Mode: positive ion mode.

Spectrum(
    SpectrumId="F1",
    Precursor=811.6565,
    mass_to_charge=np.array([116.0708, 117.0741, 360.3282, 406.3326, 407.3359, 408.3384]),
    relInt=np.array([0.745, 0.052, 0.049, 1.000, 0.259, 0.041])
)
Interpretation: Ion formula probably C50H87N2O6+. Class: Carboxylic acids and derivatives. Estimated probability 0.77. RT = 8.8 min.
Peaks: m/z 116.0708 C5H10NO2+; m/z 406.3326 C25H44NO3+

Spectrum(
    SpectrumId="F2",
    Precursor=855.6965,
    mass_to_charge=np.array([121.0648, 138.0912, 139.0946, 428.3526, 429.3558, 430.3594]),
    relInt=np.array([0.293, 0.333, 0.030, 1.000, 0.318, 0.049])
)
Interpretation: The ion at 428.3526 would be the monomer if this is a proton-bound dimer. By mass alone: 138.0912 C8H12NO+, 121.0648 C8H9O+. Formula: undetermined. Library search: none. RT = 8.9 min

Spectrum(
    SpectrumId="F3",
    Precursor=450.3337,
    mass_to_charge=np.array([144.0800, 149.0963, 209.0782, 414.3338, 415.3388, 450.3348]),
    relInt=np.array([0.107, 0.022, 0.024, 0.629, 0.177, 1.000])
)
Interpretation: Ion formula probably C28H45NNaO2+. Another ion of the same compound would help confirm this. RT = 8.9 min

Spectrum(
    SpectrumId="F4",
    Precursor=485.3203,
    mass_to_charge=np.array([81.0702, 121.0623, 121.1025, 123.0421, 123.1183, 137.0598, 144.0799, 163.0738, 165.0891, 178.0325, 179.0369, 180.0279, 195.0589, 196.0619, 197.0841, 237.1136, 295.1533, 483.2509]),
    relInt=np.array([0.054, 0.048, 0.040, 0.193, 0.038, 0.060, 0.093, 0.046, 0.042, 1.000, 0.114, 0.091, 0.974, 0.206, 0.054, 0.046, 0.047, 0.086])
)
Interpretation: By mass alone: 137.0598 C8H9O2+, 81.0702 C6H9+. Formula: undetermined. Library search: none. RT = 9.0 min

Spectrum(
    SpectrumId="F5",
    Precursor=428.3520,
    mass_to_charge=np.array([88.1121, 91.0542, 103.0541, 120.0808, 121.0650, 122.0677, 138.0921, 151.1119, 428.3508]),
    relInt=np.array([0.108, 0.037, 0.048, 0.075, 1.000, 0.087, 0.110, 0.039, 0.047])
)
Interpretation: Tentatively the lipid FA 20:2 amide of tyramine (C28H45NO2, [M+H]+). Estimated probability 0.52. RT = 9.0 min.
Peaks: m/z 88.1121 C5H14N+; m/z 103.0541 C8H7+; m/z 120.0808 C8H10N+; m/z 121.0650 C8H9O+; m/z 138.0921 C8H12NO+; m/z 428.3508 C28H46NO2+ (precursor)

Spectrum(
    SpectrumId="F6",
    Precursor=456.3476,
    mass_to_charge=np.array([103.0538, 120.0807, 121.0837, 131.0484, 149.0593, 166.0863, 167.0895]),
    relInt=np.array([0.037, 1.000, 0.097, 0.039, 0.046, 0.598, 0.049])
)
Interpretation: Tentatively the lipid FA 20:2 amide of phenylalanine (C29H45NO3, [M+H]+). Estimated probability 0.65. RT = 9.0 min.
Peaks: m/z 120.0807 C8H10N+; m/z 149.0593 C9H9O2+; m/z 166.0863 C9H12NO2+

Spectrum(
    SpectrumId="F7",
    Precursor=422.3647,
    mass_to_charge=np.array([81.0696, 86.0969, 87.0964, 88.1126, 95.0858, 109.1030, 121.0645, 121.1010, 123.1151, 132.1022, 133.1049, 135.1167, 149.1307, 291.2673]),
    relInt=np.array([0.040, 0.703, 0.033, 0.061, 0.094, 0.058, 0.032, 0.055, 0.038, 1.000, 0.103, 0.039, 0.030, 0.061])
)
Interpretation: Probably FA 20:2 amide of leucine, C26H47NO3, as [M+H]+. Estimated probability 0.76. RT = 9.0 min.
Peaks: m/z 81.0696 C6H9+; m/z 86.0969 C5H12N+; m/z 88.1126 C5H14N+; m/z 95.0858 C7H11+; m/z 121.1010 C9H13+; m/z 132.1022 C6H14NO2+

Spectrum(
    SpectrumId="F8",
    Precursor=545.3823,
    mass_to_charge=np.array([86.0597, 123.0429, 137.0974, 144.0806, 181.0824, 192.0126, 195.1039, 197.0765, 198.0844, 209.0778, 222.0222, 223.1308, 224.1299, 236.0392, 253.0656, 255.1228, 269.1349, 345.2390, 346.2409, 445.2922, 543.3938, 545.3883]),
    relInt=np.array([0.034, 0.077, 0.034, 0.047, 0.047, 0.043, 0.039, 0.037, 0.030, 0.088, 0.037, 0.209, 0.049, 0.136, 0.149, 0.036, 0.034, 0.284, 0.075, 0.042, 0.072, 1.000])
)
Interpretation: By mass alone: 86.0597 C4H8NO+. Formula: undetermined. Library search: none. RT = 9.0 min

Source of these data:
Mass spectrometer: maXis
Study design: Crude synthetic mixtures of N-acyl amides, made with fatty acids of different chain lengths and unsaturation, were analysed by LC-MS/MS. The spectra serve as reference standards for reverse metabolomics searches of public datasets. There is no biological comparison.
Run type: standard
Method: LC-MS/MS positive mode, maXis Q-ToF
Material: synthetic N-acyl amide mixture from C20:2 fatty acid
Study: Synthetic mixtures of acyl amides
